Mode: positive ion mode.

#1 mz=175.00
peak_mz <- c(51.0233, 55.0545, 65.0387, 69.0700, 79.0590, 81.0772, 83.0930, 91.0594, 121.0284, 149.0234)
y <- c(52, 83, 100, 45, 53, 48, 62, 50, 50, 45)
Reads as inorganic or metal-containing ion. A better scan would help confirm this. Elutes at 3.9 min.

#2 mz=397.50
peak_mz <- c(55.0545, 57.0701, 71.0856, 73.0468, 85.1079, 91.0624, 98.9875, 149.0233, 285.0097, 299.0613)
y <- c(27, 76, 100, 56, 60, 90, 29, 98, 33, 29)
Reads as inorganic or metal-containing ion. A better scan would help confirm this. Elutes at 3.9 min.

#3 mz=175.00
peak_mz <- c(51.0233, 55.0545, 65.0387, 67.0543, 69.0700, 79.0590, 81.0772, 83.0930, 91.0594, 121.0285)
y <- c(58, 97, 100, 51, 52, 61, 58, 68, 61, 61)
Reads as inorganic or metal-containing ion. A better scan would help confirm this. Elutes at 3.9 min.

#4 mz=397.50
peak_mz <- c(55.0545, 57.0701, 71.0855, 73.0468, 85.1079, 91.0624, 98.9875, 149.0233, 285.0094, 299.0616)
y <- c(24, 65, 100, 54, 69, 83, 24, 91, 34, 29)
Reads as inorganic or metal-containing ion. A better scan would help confirm this. Elutes at 3.9 min.

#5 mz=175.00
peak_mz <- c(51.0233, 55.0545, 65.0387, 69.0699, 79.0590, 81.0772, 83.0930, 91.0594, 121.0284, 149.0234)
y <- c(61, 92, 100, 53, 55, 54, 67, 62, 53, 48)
Reads as inorganic or metal-containing ion. A better scan would help confirm this. Elutes at 3.9 min.

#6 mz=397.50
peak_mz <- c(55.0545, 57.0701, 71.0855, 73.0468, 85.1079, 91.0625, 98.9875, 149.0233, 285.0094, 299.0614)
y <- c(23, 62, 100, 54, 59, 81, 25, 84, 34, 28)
Reads as inorganic or metal-containing ion. A better scan would help confirm this. Elutes at 3.9 min.

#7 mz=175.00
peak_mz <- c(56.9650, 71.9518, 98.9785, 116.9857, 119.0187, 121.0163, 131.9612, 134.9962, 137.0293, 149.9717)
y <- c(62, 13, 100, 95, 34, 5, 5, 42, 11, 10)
Reads as inorganic or metal-containing ion. Elutes at 3.9 min.

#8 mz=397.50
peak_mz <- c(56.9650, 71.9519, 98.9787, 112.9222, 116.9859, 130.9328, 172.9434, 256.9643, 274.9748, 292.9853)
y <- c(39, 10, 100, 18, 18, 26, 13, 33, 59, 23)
Reads as inorganic or metal-containing ion. Elutes at 3.9 min.

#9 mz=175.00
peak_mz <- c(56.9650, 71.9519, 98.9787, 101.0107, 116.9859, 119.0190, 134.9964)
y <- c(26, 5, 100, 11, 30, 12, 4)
Reads as inorganic or metal-containing ion. Elutes at 3.9 min.

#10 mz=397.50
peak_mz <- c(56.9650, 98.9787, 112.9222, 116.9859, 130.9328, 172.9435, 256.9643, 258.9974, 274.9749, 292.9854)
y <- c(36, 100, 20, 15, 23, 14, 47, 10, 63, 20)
Reads as inorganic or metal-containing ion. Elutes at 4.0 min.

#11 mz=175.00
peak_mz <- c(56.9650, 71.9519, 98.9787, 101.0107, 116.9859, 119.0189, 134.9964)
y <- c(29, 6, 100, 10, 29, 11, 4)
Reads as inorganic or metal-containing ion. Elutes at 4.0 min.

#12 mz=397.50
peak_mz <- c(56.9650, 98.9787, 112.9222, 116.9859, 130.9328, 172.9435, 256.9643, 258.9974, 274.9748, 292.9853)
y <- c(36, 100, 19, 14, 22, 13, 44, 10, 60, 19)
Reads as inorganic or metal-containing ion. Elutes at 4.0 min.

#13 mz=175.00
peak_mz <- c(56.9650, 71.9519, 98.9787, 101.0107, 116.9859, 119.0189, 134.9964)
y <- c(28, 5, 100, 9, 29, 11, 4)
Reads as inorganic or metal-containing ion. Elutes at 4.0 min.

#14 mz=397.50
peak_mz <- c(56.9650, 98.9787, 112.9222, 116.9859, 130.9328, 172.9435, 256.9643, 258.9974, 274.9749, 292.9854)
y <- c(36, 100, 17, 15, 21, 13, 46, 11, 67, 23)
Reads as inorganic or metal-containing ion. Elutes at 4.0 min.

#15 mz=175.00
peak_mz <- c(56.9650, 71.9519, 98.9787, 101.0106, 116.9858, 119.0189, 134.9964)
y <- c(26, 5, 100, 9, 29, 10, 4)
Reads as inorganic or metal-containing ion. Elutes at 4.0 min.

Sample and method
Acquired on: Q Exactive HF-X
Preparation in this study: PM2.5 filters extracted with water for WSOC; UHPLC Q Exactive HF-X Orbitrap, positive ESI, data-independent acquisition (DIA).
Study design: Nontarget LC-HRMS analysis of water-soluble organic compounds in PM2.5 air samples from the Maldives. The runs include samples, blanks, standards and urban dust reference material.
Sample: extract: water (water-soluble organic compounds); material: urban dust reference material; run type: standard
Dataset: MCOH LC-Orbitrap HRMS ESI+ WSOC Dataset
